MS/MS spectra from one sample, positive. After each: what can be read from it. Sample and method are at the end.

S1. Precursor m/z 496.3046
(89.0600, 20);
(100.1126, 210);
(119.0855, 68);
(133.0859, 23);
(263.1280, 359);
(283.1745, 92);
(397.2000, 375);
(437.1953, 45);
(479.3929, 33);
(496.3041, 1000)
Small ions: 119.0855 C9H11+, 100.1126 C6H14N+, 89.0600 C4H9O2+. No confident formula. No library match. RT = 1.0 min

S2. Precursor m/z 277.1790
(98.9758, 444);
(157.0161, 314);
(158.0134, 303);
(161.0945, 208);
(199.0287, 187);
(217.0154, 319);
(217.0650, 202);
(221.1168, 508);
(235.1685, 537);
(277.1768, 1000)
Neutral losses: C4H8 to 221.1168. No confident formula. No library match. RT = 1.1 min

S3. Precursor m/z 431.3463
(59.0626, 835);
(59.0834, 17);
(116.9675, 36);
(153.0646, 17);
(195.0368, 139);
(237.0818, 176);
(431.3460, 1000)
The ion is C23H47N2O5+. Another ion of the same compound would help confirm this. Some main peaks are unassigned, so the spectrum may be mixed. RT = 1.3 min

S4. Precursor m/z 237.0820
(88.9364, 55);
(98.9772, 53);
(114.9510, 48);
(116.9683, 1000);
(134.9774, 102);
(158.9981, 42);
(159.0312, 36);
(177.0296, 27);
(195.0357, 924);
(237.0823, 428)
Likely calcium adduct ion: CaC8H21O3S+. Confidence 0.93. RT = 1.4 min

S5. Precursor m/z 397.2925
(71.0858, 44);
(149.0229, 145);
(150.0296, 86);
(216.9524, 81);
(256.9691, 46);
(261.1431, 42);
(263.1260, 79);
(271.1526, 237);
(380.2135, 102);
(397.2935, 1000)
The ion is C23H41O5+. This scan alone may not settle the call. RT = 1.6 min

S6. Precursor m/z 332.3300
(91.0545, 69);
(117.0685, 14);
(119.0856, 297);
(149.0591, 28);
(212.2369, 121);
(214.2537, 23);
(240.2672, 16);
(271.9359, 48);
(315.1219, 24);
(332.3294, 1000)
[M]+ of C23H42N; probably Benzyl-dimethyl-tetradecylammonium, CCCCCCCCCCCCCC[N+](C)(C)Cc1ccccc1 or a near isomer. Class: Benzene and substituted derivatives. This scan alone may not settle the call. Confidence 0.73. RT = 1.7 min.
Ranked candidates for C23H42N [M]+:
- Benzyl-dimethyl-tetradecylammonium, CCCCCCCCCCCCCC[N+](C)(C)Cc1ccccc1 (0.73)
- dodecyl-dimethyl-(1-phenylpropan-2-yl)azanium, CCCCCCCCCCCC[N+](C)(C)C(C)Cc1ccccc1 (0.03)
- other (0.24)

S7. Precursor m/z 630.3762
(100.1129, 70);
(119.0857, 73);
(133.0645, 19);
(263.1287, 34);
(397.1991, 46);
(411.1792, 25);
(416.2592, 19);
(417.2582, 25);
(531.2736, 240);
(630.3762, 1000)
Small ions: 119.0857 C9H11+, 100.1129 C6H14N+. No confident formula. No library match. RT = 2.4 min

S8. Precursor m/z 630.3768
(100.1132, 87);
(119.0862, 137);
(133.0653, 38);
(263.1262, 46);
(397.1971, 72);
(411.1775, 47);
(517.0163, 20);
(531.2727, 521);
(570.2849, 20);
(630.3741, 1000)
Small ions: 119.0862 C9H11+, 100.1132 C6H14N+. No confident formula. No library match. RT = 2.7 min

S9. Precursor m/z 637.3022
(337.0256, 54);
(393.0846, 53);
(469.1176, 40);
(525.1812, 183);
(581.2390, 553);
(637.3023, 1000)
Tentative composition C33H51O8P2+. Another ion of the same compound would help confirm this. Confidence 0.71. RT = 2.8 min

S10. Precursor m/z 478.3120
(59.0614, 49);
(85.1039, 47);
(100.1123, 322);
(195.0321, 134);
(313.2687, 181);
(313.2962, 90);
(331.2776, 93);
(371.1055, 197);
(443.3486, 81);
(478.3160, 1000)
Small ions: 100.1123 C6H14N+, 59.0614 C2H7N2+. No confident formula. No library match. RT = 3.0 min

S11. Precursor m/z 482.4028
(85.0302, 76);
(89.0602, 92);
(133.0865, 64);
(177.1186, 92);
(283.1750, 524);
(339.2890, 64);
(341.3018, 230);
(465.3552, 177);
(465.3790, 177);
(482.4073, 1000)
Neutral losses: NH3 to 465.3790. Ion C25H56NO7+, likely [M+NH4]+ of C25H52O7; structure open. This scan alone may not settle the call. Confidence 0.86. RT = 3.0 min.
Ranked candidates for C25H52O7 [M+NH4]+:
- CCCCCCCCCCCCCOCCOCCOCCOCCOCCOCCO (0.21)
- CCCCCCCCCCCC(C)OCCOCCOCCOCCOCCOCCO (in silico) (0.07)
- other (0.72)

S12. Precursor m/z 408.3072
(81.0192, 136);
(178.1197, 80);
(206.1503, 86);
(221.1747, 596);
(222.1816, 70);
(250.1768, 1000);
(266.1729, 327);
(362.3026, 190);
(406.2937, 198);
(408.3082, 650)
Neutral losses: CH2O2 to 362.3026. Tentative composition C24H42NO4+. This scan alone may not settle the call. RT = 3.1 min

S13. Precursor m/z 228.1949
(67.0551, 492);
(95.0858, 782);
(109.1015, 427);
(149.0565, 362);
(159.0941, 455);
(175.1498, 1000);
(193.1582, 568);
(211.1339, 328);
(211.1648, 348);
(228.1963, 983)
Neutral losses: H2O + NH3 to 193.1582. The ion is C13H26NO2+. This scan alone may not settle the call. RT = 3.2 min

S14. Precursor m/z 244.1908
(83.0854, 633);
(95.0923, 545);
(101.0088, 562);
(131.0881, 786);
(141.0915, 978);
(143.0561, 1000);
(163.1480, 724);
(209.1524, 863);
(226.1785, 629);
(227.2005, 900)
Tentative composition C13H26NO3+. RT = 3.2 min

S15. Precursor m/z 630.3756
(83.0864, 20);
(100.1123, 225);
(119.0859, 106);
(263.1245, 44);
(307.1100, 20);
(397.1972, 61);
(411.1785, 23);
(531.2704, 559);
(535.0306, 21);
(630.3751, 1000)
Small ions: 119.0859 C9H11+, 100.1123 C6H14N+. No confident formula. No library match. RT = 3.2 min

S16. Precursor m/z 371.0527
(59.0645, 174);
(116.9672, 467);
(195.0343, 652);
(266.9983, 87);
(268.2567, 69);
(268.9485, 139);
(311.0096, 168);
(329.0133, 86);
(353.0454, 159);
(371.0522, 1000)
Reads as metal adduct ion. This scan alone may not settle the call. Confidence 0.74. RT = 3.3 min

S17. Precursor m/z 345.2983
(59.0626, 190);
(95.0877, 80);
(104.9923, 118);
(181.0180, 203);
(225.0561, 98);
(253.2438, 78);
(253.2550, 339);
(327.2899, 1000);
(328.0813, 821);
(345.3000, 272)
Neutral losses: H2O to 327.2899. The ion is C20H41O4+. This scan alone may not settle the call. RT = 3.4 min

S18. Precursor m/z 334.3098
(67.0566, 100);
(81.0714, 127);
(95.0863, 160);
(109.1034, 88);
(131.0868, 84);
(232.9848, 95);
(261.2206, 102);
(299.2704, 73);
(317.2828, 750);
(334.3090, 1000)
The ion is C22H40NO+. This scan alone may not settle the call. Confidence 0.90. RT = 3.5 min

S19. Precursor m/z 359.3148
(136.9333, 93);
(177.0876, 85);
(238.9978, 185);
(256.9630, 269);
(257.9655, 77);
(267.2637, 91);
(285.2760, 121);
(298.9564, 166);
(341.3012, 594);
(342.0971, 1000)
The ion is C21H43O4+. This scan alone may not settle the call. RT = 3.5 min

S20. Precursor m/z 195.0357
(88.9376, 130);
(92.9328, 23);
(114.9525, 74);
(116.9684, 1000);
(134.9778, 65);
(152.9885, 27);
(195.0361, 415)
Reads as inorganic or metal-containing ion. Confidence 0.80. RT = 4.0 min

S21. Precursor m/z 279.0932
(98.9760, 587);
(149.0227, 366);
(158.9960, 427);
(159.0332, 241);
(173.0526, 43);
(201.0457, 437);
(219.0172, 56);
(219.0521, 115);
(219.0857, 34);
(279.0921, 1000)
The ion is C18H16OP+. Some main peaks are unassigned, so the spectrum may be mixed. RT = 4.0 min

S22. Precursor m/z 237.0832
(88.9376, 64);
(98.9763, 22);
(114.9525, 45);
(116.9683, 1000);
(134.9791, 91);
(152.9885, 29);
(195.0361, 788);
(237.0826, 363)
Likely calcium adduct ion: CaC8H21O3S+. Confidence 0.93. RT = 4.1 min

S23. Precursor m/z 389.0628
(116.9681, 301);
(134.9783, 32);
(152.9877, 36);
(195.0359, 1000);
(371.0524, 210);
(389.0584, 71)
Possibly a dimer of the ion at 195.0359. No confident formula. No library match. RT = 4.2 min

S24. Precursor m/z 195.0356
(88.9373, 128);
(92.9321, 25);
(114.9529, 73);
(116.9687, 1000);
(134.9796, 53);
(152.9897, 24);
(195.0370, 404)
Reads as inorganic or metal-containing ion. Confidence 0.80. RT = 4.2 min

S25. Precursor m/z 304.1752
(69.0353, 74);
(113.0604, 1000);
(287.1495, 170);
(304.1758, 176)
Neutral losses: NH3 to 287.1495. Tentatively C=C(C)C(=O)OCCOCCOCCOC(=O)C(=C)C or a related isomer (C14H22O6, [M+NH4]+). Class: Carboxylic acids and derivatives. Confidence 0.52. RT = 4.2 min.
Ranked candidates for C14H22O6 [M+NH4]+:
- C=C(C)C(=O)OCCOCCOCCOC(=O)C(=C)C (0.47)
- other (0.53)

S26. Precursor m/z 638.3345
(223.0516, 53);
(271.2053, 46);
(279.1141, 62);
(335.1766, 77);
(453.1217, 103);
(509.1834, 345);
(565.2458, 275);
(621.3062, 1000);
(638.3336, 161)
Tentative composition C33H54NO7P2+. RT = 4.9 min

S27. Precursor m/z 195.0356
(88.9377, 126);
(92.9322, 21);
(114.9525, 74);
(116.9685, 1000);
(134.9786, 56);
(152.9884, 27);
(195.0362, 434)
Reads as inorganic or metal-containing ion. Confidence 0.80. RT = 5.1 min

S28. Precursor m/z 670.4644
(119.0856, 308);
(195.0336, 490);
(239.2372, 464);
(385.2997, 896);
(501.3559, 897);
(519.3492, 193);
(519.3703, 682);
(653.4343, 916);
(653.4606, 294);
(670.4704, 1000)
Tentative composition C40H64NO7+. Confidence 0.62. RT = 5.2 min

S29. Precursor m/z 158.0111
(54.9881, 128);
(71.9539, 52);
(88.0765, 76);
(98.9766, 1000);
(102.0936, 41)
Reads as inorganic or metal-containing ion. Confidence 0.80. RT = 5.3 min

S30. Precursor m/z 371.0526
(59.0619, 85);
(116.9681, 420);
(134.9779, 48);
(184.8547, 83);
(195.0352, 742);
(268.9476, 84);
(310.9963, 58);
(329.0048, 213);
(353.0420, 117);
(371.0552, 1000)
Reads as metal adduct ion. Confidence 0.78. RT = 5.3 min

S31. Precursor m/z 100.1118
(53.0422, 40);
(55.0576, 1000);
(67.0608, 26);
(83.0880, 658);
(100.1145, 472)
The ion is C6H14N+. RT = 5.3 min

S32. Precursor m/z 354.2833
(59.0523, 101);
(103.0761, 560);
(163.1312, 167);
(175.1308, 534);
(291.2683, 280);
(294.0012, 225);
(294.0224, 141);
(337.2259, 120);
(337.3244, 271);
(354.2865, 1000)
Tentative composition C17H40NO6+. This scan alone may not settle the call. RT = 5.6 min

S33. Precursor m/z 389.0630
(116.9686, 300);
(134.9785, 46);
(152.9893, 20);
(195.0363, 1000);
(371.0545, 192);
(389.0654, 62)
Possibly a dimer of the ion at 195.0363. Neutral losses: H2O to 371.0545. No confident formula. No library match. RT = 5.6 min

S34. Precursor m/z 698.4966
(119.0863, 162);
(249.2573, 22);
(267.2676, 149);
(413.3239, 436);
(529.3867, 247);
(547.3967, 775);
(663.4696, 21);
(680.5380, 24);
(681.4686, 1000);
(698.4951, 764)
Tentative composition C42H68NO7+. Confidence 0.64. RT = 5.9 min.
Ranked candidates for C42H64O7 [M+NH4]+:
- CCCCCCCCCCCCCCCCCC(=O)OCC(O)C1OC(c2ccc(C)c(C)c2)OC2COC(c3ccc(C)c(C)c3)OC21 (0.23)
- other (0.77)

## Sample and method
Organism: Mus musculus
Treatment: high-fat diet (54% kcal lard)
Strain: BL6 (C57BL/6J)
Time: 36 weeks of age
Method: QTOF positive mode
Material: sciatic nerve
Genotype: db/+ heterozygote
Title: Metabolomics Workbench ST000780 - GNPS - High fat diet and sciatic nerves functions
Tags: Metabolomics Workbench, ST000780, MS analysis
Repository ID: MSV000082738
